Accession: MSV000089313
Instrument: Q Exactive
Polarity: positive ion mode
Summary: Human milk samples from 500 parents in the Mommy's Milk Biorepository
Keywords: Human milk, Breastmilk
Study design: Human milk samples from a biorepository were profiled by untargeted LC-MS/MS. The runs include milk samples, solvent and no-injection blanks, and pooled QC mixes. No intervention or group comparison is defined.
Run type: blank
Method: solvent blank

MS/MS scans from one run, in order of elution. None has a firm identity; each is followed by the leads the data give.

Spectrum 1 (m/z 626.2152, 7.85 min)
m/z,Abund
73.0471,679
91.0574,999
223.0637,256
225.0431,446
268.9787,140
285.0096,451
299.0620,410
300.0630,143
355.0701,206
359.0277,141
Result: Reads as siloxane background ion.

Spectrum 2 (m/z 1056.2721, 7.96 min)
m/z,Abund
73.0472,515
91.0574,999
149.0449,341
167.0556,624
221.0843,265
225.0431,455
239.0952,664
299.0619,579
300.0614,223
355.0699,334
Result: Reads as siloxane background ion.

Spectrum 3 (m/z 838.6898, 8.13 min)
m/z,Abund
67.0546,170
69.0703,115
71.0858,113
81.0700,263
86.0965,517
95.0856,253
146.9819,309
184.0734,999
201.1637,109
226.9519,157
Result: Small ions: 95.0856 C7H11+, 86.0965 C5H12N+, 81.0700 C6H9+, 71.0858 C5H11+, 69.0703 C5H9+, 67.0546 C5H7+. No formula scored well. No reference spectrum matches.
